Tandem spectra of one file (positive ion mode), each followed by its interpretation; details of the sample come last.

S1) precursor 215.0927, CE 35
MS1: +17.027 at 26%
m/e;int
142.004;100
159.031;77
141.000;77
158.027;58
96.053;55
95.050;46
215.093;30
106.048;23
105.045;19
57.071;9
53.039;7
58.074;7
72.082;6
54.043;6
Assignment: Neutral losses: C4H8 to 159.031. Fragments with one fitting formula: 105.045 C6H5N2+, 95.050 C6H7O+, 72.082 C4H10N+. No confident formula. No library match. Elutes at 8.1 min.

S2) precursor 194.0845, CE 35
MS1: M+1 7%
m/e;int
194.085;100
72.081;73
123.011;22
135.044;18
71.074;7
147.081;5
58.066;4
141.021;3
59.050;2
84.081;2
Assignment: Ion formula probably C7H16NO3S+. (p = 0.77). Elutes at 8.1 min.

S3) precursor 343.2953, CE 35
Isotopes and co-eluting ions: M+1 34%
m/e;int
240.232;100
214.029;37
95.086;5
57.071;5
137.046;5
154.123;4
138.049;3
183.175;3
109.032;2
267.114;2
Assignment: Ion formula C19H39N2O3+; adduct and structure open. (p = 1.00). Elutes at 8.1 min.
Possible structures (probability): Lauramidopropyl betaine, CCCCCCCCCCCC(=O)NCCC[N+](C)(C)CC(=O)[O-] as [M+H]+ 30%; acetyloxy-[3-(dodecanoylamino)propyl]-dimethylazanium, CCCCCCCCCCCC(=O)NCCC[N+](C)(C)OC(C)=O as [M]+ 5%; not listed 65%

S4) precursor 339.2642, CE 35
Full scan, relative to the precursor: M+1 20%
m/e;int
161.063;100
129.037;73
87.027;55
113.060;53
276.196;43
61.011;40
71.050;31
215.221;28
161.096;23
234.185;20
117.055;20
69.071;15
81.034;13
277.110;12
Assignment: Fragments with one fitting formula: 117.055 C5H9O3+, 113.060 C6H9O2+, 81.034 C5H5O+, 71.050 C4H7O+. No confident formula. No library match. Elutes at 8.2 min.

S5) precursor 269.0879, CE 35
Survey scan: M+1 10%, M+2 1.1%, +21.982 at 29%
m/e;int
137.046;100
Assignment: Neutral losses: C5H8O4 to 137.046. Ion formula C10H13N4O5+; adduct and structure open. (p = 1.00). Elutes at 8.2 min.
Possible structures for C10H12N4O5 [M+H]+ (probability): Inosine, O=c1nc[nH]c2c1ncn2C1OC(CO)C(O)C1O 14%; Allopurinol riboside, OCC1OC(n2ncc3c(O)ncnc32)C(O)C1O 6%; not listed 80%

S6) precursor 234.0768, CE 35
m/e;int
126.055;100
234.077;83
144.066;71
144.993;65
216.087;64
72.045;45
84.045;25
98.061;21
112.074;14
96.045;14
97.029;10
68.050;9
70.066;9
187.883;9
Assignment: Ion formula C7H17NNaO4S+; adduct and structure open. This scan alone may not settle the call. (p = 0.91) The spectrum may be mixed. Elutes at 8.2 min.

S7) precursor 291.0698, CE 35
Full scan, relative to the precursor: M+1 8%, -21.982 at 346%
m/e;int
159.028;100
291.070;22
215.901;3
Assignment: Neutral losses: C5H8O4 to 159.028. Tentatively Inosine, O=c1nc[nH]c2c1ncn2C1OC(CO)C(O)C1O or a related isomer (C10H12N4O5, [M+Na]+). (p = 0.52). Elutes at 8.2 min.
Possible structures for C10H12N4O5 [M+Na]+ (probability): Inosine, O=c1nc[nH]c2c1ncn2C1OC(CO)C(O)C1O 41%; not listed 59%

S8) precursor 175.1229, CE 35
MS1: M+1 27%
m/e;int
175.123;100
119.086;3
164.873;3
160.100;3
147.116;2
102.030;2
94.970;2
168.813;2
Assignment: Ion formula probably C11H15N2+. Elutes at 8.3 min.

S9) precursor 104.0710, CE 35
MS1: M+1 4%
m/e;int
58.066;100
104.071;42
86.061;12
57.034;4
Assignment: Neutral losses: H2O to 86.061, CH2O2 to 58.066. Tentatively 3-aminoisobutanoic acid, CC(CN)C(=O)O or a related isomer (C4H9NO2, [M+H]+). (p = 0.58). Elutes at 8.3 min.
Possible structures for C4H9NO2 [M+H]+ (probability): 3-aminoisobutanoic acid, CC(CN)C(=O)O 35%; not listed 65%

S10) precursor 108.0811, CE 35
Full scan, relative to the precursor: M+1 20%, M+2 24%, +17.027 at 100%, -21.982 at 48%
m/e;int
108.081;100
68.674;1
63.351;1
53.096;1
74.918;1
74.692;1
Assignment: Ion formula C7H10N+; adduct and structure open. This scan alone may not settle the call. Elutes at 8.3 min.

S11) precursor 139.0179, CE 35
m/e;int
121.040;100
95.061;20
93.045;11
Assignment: Likely inorganic or metal-containing ion. This scan alone may not settle the call. (p = 0.78) The spectrum may be mixed. Elutes at 8.3 min.

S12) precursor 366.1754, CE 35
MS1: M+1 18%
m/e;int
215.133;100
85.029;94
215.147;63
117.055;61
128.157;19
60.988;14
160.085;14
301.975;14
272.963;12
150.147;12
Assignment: Fragments with one fitting formula: 117.055 C5H9O3+, 85.029 C4H5O2+. No confident formula. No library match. Elutes at 8.3 min.

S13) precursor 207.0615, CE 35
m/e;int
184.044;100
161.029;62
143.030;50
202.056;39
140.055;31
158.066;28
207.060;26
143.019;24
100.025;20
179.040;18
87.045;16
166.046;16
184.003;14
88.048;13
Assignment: Likely magnesium adduct ion: MgC8H11N2O3+. (p = 0.54) The spectrum may be mixed. Elutes at 8.4 min.

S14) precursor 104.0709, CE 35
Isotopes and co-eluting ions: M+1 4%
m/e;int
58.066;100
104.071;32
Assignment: Neutral losses: CH2O2 to 58.066. C4H10NO2+; most likely C4H9NO2 as [M+H]+. No structure assigned. (p = 0.97). Elutes at 8.4 min.
Possible structures for C4H9NO2 [M+H]+ (probability): 2-aminobutyric acid, CCC(N)C(=O)O 8%; 3-aminoisobutanoic acid, CC(CN)C(=O)O 5%; N-Methyl-alanine, CNC(C)C(=O)O 4%; not listed 83%

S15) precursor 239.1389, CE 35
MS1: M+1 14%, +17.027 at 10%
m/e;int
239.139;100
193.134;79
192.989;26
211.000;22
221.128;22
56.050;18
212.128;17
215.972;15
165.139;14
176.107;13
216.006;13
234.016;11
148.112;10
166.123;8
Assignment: Neutral losses: H2O to 221.128, HCN to 212.128, CH2O2 to 193.134, C2H2O3 to 165.139. Ion formula probably C12H19N2O3+. (p = 0.71). Elutes at 8.5 min.

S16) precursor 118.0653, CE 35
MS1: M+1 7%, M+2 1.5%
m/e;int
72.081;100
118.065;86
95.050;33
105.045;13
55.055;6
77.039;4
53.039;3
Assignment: Ion formula C8H8N+; adduct and structure open. This scan alone may not settle the call. Some main peaks are unassigned, so the spectrum may be mixed. Elutes at 8.5 min.

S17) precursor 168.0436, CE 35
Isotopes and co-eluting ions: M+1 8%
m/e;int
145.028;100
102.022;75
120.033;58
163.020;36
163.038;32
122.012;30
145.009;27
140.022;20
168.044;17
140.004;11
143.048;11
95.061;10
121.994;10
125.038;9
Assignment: Fragments with one fitting formula: 95.061 C5H7N2+. No confident formula. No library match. Elutes at 8.5 min.

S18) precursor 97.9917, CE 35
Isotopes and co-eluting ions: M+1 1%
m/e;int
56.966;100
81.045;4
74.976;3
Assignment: Likely inorganic or metal-containing ion. (p = 0.80). Elutes at 8.5 min.

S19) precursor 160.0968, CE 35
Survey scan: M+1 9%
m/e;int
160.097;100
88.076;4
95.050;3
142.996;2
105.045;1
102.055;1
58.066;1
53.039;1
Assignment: Ion formula probably C7H14NO3+. (p = 0.87). Elutes at 8.5 min.

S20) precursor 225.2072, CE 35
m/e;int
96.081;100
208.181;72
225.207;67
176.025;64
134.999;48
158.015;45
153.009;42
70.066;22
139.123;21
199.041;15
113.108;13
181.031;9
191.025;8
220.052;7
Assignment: Neutral losses: NH3 to 208.181. C12H25N4+; most likely C12H24N4 as [M+H]+. No structure assigned. (p = 0.90). Elutes at 8.5 min.
Possible structures for C12H24N4 [M+H]+ (probability): CC1CC2NC(C)NC3NC(C)CC(N1)C23 24%; 5,12-dimethyl-1,4,8,11-tetrazacyclotetradeca-4,11-diene, CC1=NCCNCCC(C)=NCCNCC1 15%; CC1CC2NC(C)CC3NC(C)CC(N1)N32 6%; not listed 55%

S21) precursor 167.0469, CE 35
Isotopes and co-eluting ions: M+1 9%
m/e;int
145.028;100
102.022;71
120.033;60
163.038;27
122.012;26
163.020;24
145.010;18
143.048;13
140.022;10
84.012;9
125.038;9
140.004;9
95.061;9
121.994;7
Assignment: Ion formula probably C7H12KO2+. This ion alone may not settle the call. Some main peaks are unassigned, so the spectrum may be mixed. Elutes at 8.7 min.

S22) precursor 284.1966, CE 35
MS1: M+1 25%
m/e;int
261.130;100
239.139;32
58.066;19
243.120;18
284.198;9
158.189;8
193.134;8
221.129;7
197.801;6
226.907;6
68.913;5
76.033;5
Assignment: Neutral losses: C2H7N to 239.139. Ion formula probably C14H26N3O3+. This scan alone may not settle the call. Some main peaks are unassigned, so the spectrum may be mixed. Elutes at 8.7 min.

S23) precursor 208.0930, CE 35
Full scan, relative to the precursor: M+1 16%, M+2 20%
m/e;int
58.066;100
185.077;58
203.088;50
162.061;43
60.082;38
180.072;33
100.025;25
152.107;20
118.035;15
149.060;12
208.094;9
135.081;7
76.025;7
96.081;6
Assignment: Fragments with one fitting formula: 152.107 C9H14NO+, 135.081 C9H11O+, 96.081 C6H10N+. No confident formula. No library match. Elutes at 8.7 min.

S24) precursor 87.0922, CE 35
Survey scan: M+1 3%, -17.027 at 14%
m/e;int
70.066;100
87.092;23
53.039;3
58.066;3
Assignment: Neutral losses: NH3 to 70.066. C4H11N2+; most likely C4H10N2 as [M+H]+. No structure assigned. (p = 0.85). Elutes at 8.7 min.
Possible structures for C4H10N2 [M+H]+ (probability): 2-methylprop-1-ene-1,1-diamine, CC(C)=C(N)N 11%; 1-imino-2-methylpropan-2-amine, CC(C)(N)C=N 4%; but-3-ene-1,1-diamine, C=CCC(N)N 4%; 2-(methylideneamino)propan-2-amine, C=NC(C)(C)N 4%; pyrrolidin-3-amine, NC1CCNC1 3%; not listed 74%

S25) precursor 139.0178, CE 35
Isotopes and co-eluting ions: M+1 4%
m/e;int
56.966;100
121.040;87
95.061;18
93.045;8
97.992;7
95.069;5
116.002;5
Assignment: Likely calcium adduct ion: CaC4H7N2O+. This scan alone may not settle the call. (p = 0.90). Elutes at 8.7 min.

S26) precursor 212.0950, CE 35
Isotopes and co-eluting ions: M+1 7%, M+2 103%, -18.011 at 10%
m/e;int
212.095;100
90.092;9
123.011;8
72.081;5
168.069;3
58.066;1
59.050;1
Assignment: Ion formula C7H18NO4S+; adduct and structure open. Class: Organic sulfonic acids and derivatives. (p = 1.00). Elutes at 8.7 min.
Possible structures for C7H17NO4S [M+H]+ (probability): C[N+](C)(CCO)CCCS(=O)(=O)[O-] 30%; not listed 70%

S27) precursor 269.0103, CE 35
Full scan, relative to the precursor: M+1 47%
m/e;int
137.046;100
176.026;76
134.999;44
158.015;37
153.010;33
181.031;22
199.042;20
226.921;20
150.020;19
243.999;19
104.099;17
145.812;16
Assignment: Likely metal adduct ion. (p = 0.51). Elutes at 8.8 min.

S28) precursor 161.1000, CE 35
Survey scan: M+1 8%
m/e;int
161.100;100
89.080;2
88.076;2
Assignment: Ion formula C7H14NO3+; adduct and structure open. What was isolated is the M+1 isotope of that ion. Elutes at 8.8 min.

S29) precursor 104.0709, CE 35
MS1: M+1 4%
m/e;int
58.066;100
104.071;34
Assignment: Neutral losses: CH2O2 to 58.066. C4H10NO2+; most likely C4H9NO2 as [M+H]+. No structure assigned. This scan alone may not settle the call. (p = 0.91). Elutes at 8.8 min.
Possible structures for C4H9NO2 [M+H]+ (probability): 2-aminobutyric acid, CCC(N)C(=O)O 7%; 3-aminoisobutanoic acid, CC(CN)C(=O)O 5%; N-Methyl-alanine, CNC(C)C(=O)O 3%; not listed 85%

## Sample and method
Acquired on: Q Exactive
Run type: standard
Method: HILIC positive mode DDA
Material: standard mix of compounds in water
Sample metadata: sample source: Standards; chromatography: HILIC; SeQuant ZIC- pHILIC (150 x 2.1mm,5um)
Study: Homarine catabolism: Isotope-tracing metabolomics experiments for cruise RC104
